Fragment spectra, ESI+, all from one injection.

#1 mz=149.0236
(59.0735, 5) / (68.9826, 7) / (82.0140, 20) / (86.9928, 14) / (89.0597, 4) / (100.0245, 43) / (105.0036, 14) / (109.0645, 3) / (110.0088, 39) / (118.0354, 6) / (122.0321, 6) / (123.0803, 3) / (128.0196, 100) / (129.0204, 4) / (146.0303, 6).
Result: Composition C8H5O3+; not identified further. A better scan would help confirm this. Much of the strong signal is not assigned to this ion. Eluted at 274 s.

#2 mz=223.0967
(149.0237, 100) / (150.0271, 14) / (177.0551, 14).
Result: [M+H]+ of C12H14O4, probably Diethyl phthalate, CCOC(=O)c1ccccc1C(=O)OCC. Eluted at 276 s.
Candidates for C12H14O4 [M+H]+, with the chance of each: Diethyl phthalate, CCOC(=O)c1ccccc1C(=O)OCC (0.86) | other (0.14)
Fragment ions: 177.0551: C10H9O3+ | 149.0237: C8H5O3+

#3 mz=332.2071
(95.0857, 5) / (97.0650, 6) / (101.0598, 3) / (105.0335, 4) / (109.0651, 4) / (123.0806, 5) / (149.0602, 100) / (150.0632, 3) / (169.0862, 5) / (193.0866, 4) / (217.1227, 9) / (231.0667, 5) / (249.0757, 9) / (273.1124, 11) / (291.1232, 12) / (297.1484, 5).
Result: Tentative composition C16H30NO6+. This spectrum alone may not be enough to confirm it. Eluted at 284 s.
Fragment ions: 217.1227: C14H17O2+ | 169.0862: C9H13O3+ | 149.0602: C9H9O2+ | 105.0335: C7H5O+ | 97.0650: C6H9O+ | 95.0857: C7H11+

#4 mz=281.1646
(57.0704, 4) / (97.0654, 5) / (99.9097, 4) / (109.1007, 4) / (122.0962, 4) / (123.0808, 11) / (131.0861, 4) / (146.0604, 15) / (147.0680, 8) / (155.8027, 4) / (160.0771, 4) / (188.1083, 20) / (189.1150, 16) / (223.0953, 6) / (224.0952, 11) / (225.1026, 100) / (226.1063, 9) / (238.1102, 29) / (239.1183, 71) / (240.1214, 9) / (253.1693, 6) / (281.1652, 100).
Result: Tentative composition C18H21N2O+. Eluted at 285 s.
Fragment ions: 281.1652: C18H21N2O+ precursor | 239.1183: C15H15N2O+ | 238.1102: C15H14N2O+• | 225.1026: C14H13N2O+ | 224.0952: C14H12N2O+• | 189.1150: C12H15NO+• | 188.1083: C12H14NO+ | 146.0604: C9H8NO+ | 122.0962: C8H12N+ | 109.1007: C8H13+ | 97.0654: C6H9O+ | 57.0704: C4H9+

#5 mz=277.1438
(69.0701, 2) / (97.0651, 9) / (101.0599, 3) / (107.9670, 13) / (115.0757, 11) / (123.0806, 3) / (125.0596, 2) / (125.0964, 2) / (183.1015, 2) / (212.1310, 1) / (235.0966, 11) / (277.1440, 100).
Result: Composition C16H21O4+; not identified further. Eluted at 286 s.
Fragment ions: 277.1440: C16H21O4+ precursor | 235.0966: C13H15O4+ | 183.1015: C10H15O3+ | 125.0964: C8H13O+ | 125.0596: C7H9O2+ | 115.0757: C6H11O2+ | 101.0599: C5H9O2+ | 97.0651: C6H9O+ | 69.0701: C5H9+

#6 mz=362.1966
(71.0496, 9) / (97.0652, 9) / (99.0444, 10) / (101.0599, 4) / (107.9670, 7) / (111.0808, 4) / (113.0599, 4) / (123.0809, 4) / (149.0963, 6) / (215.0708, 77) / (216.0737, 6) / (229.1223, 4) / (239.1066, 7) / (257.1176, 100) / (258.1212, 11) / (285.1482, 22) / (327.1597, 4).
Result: Ion C20H28NO5+, likely [M+NH4]+ of C20H24O5; structure open. Eluted at 286 s.
Candidates for C20H24O5 [M+NH4]+, with the chance of each: CC(C)=CCC(OC(=O)C(C)C)c1coc(-c2cc(O)ccc2O)c1 (0.10) | other (0.90)
Fragment ions: 327.1597: C20H23O4+ | 257.1176: C16H17O3+ | 229.1223: C15H17O2+ | 215.0708: C13H11O3+ | 149.0963: C10H13O+ | 101.0599: C5H9O2+ | 99.0444: C5H7O2+ | 97.0652: C6H9O+ | 71.0496: C4H7O+

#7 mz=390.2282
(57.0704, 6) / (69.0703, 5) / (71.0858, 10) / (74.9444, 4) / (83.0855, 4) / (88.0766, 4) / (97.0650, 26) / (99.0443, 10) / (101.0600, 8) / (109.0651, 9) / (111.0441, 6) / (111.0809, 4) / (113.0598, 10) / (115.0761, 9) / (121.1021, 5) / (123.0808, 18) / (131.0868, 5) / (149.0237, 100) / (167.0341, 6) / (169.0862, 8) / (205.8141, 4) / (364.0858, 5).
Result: Ion C22H32NO5+, likely [M+NH4]+ of C22H28O5; structure open. Eluted at 287 s.
Fragment ions: 169.0862: C9H13O3+ | 167.0341: C8H7O4+ | 149.0237: C8H5O3+ | 131.0868: C10H11+ | 121.1021: C9H13+ | 115.0761: C6H11O2+ | 113.0598: C6H9O2+ | 111.0809: C7H11O+ | 111.0441: C6H7O2+ | 109.0651: C7H9O+ | 101.0600: C5H9O2+ | 99.0443: C5H7O2+ | 97.0650: C6H9O+ | 83.0855: C6H11+ | 71.0858: C5H11+ | 69.0703: C5H9+ | 57.0704: C4H9+

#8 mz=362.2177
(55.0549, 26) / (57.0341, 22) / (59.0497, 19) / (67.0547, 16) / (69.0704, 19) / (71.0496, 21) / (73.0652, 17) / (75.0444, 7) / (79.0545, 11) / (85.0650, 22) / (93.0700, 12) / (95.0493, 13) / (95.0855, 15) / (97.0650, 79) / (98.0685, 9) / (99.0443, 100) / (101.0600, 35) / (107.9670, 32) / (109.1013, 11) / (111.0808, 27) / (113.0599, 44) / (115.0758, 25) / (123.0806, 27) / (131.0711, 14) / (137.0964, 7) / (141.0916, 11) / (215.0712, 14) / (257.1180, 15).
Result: Tentative composition C17H32NO7+. Eluted at 291 s.
Candidates for C17H28O7 [M+NH4]+, with the chance of each: Monic acid A, CC(=CC(=O)O)CC1OCC(CC2OC2C(C)C(C)O)C(O)C1O (0.20) | other (0.80)
Fragment ions: 141.0916: C8H13O2+ | 137.0964: C9H13O+ | 131.0711: C6H11O3+ | 115.0758: C6H11O2+ | 113.0599: C6H9O2+ | 111.0808: C7H11O+ | 109.1013: C8H13+ | 101.0600: C5H9O2+ | 99.0443: C5H7O2+ | 97.0650: C6H9O+ | 95.0855: C7H11+ | 95.0493: C6H7O+ | 93.0700: C7H9+ | 85.0650: C5H9O+ | 79.0545: C6H7+ | 75.0444: C3H7O2+ | 73.0652: C4H9O+ | 71.0496: C4H7O+ | 69.0704: C5H9+ | 67.0547: C5H7+ | 59.0497: C3H7O+ | 57.0341: C3H5O+ | 55.0549: C4H7+

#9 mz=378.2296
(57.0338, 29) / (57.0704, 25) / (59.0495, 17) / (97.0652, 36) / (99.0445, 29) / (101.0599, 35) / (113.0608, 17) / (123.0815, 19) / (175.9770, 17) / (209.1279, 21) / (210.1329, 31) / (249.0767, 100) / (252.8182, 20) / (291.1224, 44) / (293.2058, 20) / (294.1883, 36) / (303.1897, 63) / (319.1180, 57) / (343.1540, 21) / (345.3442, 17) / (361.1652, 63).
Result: Small ions: 101.0599 C5H9O2+, 99.0445 C5H7O2+, 97.0652 C6H9O+, 59.0495 C3H7O+, 57.0704 C4H9+, 57.0338 C3H5O+. Eluted at 292 s.

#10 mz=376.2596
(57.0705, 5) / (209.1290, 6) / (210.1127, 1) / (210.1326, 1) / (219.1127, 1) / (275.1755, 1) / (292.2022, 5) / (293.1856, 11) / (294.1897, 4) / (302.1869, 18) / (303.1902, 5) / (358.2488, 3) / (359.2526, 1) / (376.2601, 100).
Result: [M+H]+ of C21H33N3O3, probably CC(C)(C)C(=O)Nc1cc(NC(=O)C(C)(C)C)cc(NC(=O)C(C)(C)C)c1. Likely class: Benzene and substituted derivatives. Eluted at 293 s.
Candidates for C21H33N3O3 [M+H]+, with the chance of each: CC(C)(C)C(=O)Nc1cc(NC(=O)C(C)(C)C)cc(NC(=O)C(C)(C)C)c1 (0.76) | other (0.24)
Fragment ions: 376.2601: C21H34N3O3+ precursor | 358.2488: C21H32N3O2+ | 302.1869: C17H24N3O2+ | 292.2022: C16H26N3O2+ from *Nc1cc(NC(=O)C(C)(C)C)cc(NC(=O)C(C)(C)C)c1 | 275.1755: C16H23N2O2+ from *c1cc(NC(=O)C(C)(C)C)cc(NC(=O)C(C)(C)C)c1 | 219.1127: C12H15N2O2+ | 210.1127: C11H16NO3+ | 209.1290: C11H17N2O2+ | 57.0705: C4H9+ from *C(C)(C)C

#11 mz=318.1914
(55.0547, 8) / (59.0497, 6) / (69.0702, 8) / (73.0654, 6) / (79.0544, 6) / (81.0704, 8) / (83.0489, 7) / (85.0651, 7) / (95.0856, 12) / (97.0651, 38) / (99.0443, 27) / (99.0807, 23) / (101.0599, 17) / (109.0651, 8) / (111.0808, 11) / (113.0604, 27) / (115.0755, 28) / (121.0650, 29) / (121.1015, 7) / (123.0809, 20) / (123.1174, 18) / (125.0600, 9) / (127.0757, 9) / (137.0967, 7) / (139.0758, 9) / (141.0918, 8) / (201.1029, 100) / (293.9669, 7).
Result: Ion C15H28NO6+, likely [M+NH4]+ of C15H24O6; structure open. A better scan would help confirm this. Eluted at 297 s.
Fragment ions: 141.0918: C8H13O2+ | 139.0758: C8H11O2+ | 137.0967: C9H13O+ | 127.0757: C7H11O2+ | 125.0600: C7H9O2+ | 123.1174: C9H15+ | 121.1015: C9H13+ | 121.0650: C8H9O+ | 115.0755: C6H11O2+ | 113.0604: C6H9O2+ | 111.0808: C7H11O+ | 109.0651: C7H9O+ | 101.0599: C5H9O2+ | 99.0807: C6H11O+ | 99.0443: C5H7O2+ | 97.0651: C6H9O+ | 95.0856: C7H11+ | 85.0651: C5H9O+ | 83.0489: C5H7O+ | 81.0704: C6H9+ | 79.0544: C6H7+ | 73.0654: C4H9O+ | 69.0702: C5H9+ | 59.0497: C3H7O+ | 55.0547: C4H7+

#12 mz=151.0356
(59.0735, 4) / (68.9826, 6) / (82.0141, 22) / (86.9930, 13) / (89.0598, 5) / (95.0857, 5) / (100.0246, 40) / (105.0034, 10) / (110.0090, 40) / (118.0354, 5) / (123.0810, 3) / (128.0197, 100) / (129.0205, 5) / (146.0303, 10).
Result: Reads as magnesium adduct ion (MgC5H7N2O2+). Eluted at 299 s.

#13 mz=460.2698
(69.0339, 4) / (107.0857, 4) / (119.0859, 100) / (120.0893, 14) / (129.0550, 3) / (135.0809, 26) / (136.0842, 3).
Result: Small ions: 135.0809 C9H11O+, 119.0859 C9H11+. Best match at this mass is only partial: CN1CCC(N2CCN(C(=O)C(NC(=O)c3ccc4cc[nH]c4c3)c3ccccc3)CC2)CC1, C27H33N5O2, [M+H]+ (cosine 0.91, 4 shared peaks). Eluted at 304 s.

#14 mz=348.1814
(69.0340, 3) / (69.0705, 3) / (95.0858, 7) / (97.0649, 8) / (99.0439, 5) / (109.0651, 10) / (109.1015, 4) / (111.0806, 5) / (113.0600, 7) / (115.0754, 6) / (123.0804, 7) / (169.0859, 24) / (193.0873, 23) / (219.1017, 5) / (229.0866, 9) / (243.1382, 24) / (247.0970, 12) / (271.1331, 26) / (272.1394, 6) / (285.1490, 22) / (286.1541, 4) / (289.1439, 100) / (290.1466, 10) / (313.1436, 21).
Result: Ion C19H26NO5+, likely [M+NH4]+ of C19H22O5; structure open. Eluted at 308 s.
Fragment ions: 313.1436: C19H21O4+ | 289.1439: C17H21O4+ | 285.1490: C18H21O3+ | 271.1331: C17H19O3+ | 247.0970: C14H15O4+ | 243.1382: C16H19O2+ | 229.0866: C14H13O3+ | 219.1017: C13H15O3+ | 193.0873: C11H13O3+ | 169.0859: C9H13O3+ | 115.0754: C6H11O2+ | 113.0600: C6H9O2+ | 111.0806: C7H11O+ | 109.0651: C7H9O+ | 99.0439: C5H7O2+ | 97.0649: C6H9O+ | 95.0858: C7H11+

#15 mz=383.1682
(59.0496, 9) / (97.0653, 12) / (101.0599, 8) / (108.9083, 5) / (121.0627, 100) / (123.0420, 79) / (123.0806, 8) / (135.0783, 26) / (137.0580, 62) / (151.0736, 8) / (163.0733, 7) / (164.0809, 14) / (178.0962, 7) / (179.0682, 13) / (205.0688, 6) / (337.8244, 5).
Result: Ion C17H28NaO8+, likely [M+Na]+ of C17H28O8; structure open. Eluted at 309 s.
Fragment ions: 205.0688: C6H14NaO6+ | 179.0682: C8H12NaO3+ | 163.0733: C8H12NaO2+ | 151.0736: C7H12NaO2+ | 137.0580: C6H10NaO2+ | 135.0783: C7H12NaO+ | 123.0420: C5H8NaO2+ | 121.0627: C6H10NaO+ | 101.0599: C5H9O2+ | 97.0653: C6H9O+ | 59.0496: C3H7O+

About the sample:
Species: Homo sapiens
Mass spectrometer: Q Exactive
Preparation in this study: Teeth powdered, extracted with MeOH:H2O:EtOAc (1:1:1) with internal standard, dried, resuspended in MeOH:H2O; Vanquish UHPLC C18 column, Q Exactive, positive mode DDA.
Material: tooth crown (enamel and dentin)
Method: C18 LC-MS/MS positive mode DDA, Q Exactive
Treatment: peroxymonosulfate bleaching
Project: phase 3 300 human teeth samples
Repository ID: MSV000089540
